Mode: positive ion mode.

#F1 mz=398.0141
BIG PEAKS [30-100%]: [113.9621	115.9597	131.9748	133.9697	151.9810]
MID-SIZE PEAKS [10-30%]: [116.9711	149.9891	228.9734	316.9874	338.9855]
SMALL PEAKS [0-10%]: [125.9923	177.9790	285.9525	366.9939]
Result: Likely inorganic or metal-containing ion. (p = 0.80). tR 821 s.

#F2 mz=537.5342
BIG PEAKS [30-100%]: [282.2807 [C18H36NO+]]
MID-SIZE PEAKS [10-30%]: [281.2939 [C18H37N2+]	283.2841]
SMALL PEAKS [0-10%]: [254.2485 [C16H32NO+]	284.2840	300.3062]
Result: Tentatively N-[2-(hexadecanoylamino)ethyl]hexadecanamide, CCCCCCCCCCCCCCCC(=O)NCCNC(=O)CCCCCCCCCCCCCCC or a related isomer (C34H68N2O2, [M+H]+). (p = 0.66). tR 574 s.
Possible structures for C34H68N2O2 [M+H]+ (probability): N-[2-(hexadecanoylamino)ethyl]hexadecanamide, CCCCCCCCCCCCCCCC(=O)NCCNC(=O)CCCCCCCCCCCCCCC: 66%; none of these: 34%

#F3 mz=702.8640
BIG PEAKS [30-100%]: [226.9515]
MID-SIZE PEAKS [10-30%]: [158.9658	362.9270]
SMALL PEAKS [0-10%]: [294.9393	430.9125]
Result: Likely salt cluster ion: C7H14O21P2Na9+. This scan alone may not settle the call. (p = 0.80). tR 793 s.

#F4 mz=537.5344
BIG PEAKS [30-100%]: [282.2796 [C18H36NO+]]
MID-SIZE PEAKS [10-30%]: [281.2937 [C18H37N2+]	283.2837	299.3044 [C18H39N2O+]]
Result: Tentatively N-[2-(hexadecanoylamino)ethyl]hexadecanamide, CCCCCCCCCCCCCCCC(=O)NCCNC(=O)CCCCCCCCCCCCCCC or a related isomer (C34H68N2O2, [M+H]+). (p = 0.68). tR 584 s.
Possible structures for C34H68N2O2 [M+H]+ (probability): N-[2-(hexadecanoylamino)ethyl]hexadecanamide, CCCCCCCCCCCCCCCC(=O)NCCNC(=O)CCCCCCCCCCCCCCC: 68%; none of these: 32%

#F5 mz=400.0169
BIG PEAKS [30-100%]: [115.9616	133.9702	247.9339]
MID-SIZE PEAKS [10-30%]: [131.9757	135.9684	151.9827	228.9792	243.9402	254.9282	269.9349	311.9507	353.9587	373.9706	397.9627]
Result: Likely inorganic or metal-containing ion. (p = 0.80). tR 828 s.

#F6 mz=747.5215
BIG PEAKS [30-100%]: [747.5219 [C38H76NaO12+ precursor]]
SMALL PEAKS [0-10%]: [109.1012 [C8H13+]	195.0029	312.3001	313.2816	552.5047	577.5164]
Result: Ion formula probably C38H76NaO12+. This scan alone may not settle the call. (p = 0.70). tR 554 s.
Possible structures for C38H76O12 [M+Na]+ (probability): CCCCCCCCCCCCCCCCCC(=O)OCCOCCOCCOCCOCCOCCOCCOCCOCCOCCO: 26%; none of these: 74%

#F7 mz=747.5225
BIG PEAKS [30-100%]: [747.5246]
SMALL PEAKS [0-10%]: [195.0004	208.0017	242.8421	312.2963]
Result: Ion formula C38H76NaO12+; adduct and structure open. This ion alone may not settle the call. tR 552 s.

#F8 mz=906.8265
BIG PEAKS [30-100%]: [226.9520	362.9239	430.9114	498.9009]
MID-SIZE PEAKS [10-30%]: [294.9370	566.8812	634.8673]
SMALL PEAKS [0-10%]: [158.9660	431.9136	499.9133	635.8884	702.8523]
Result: Likely salt cluster ion: C13H13O26Na14+. (p = 0.90). tR 794 s.

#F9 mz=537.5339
BIG PEAKS [30-100%]: [282.2790 [C18H36NO+]]
MID-SIZE PEAKS [10-30%]: [281.2947 [C18H37N2+]	283.2816	299.3073 [C18H39N2O+]]
SMALL PEAKS [0-10%]: [300.3135]
Result: Tentatively N-[2-(hexadecanoylamino)ethyl]hexadecanamide, CCCCCCCCCCCCCCCC(=O)NCCNC(=O)CCCCCCCCCCCCCCC or a related isomer (C34H68N2O2, [M+H]+). Class: Fatty Acyls. (p = 0.67). tR 576 s.
Possible structures for C34H68N2O2 [M+H]+ (probability): N-[2-(hexadecanoylamino)ethyl]hexadecanamide, CCCCCCCCCCCCCCCC(=O)NCCNC(=O)CCCCCCCCCCCCCCC: 67%; none of these: 33%

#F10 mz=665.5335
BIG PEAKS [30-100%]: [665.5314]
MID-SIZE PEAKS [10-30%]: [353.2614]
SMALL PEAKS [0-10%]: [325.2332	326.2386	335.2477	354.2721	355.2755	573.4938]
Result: Ion formula C38H74NaO7+; adduct and structure open. This scan alone may not settle the call. tR 705 s.

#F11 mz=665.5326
BIG PEAKS [30-100%]: [665.5318 [C38H74NaO7+ precursor]]
SMALL PEAKS [0-10%]: [115.0370	211.9866	335.2573	353.2620 [C19H38NaO4+]	663.5064]
Result: Ion C38H74NaO7+, likely [M+Na]+ of C38H74O7; structure open. This scan alone may not settle the call. (p = 0.80). tR 699 s.

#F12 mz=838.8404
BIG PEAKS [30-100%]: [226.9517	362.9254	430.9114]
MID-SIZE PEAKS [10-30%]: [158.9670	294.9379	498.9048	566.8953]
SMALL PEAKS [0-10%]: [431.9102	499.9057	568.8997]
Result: Likely salt cluster ion: C12H8O20F6Na11+. (p = 0.89). tR 794 s.

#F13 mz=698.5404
BIG PEAKS [30-100%]: [311.2938 [C20H39O2+]	312.2963]
MID-SIZE PEAKS [10-30%]: [195.0023]
SMALL PEAKS [0-10%]: [314.2831 [C22H36N+]	510.4613	652.4229]
Result: Tentatively CCCCCCCCCCCCCCCCCC(=O)OCCOCCOCCOCCOCCOCCOCCOCCOCCO or a related isomer (C36H72O11, [M+NH4]+). (p = 0.65). tR 556 s.
Possible structures for C36H72O11 [M+NH4]+ (probability): CCCCCCCCCCCCCCCCCC(=O)OCCOCCOCCOCCOCCOCCOCCOCCOCCO: 65%; none of these: 35%

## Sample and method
Instrument: maXis
Time: 24 h
Setting: bioreactor
Title: Bile Acid Bioreactor Samples
Tags: Bile Acids
MassIVE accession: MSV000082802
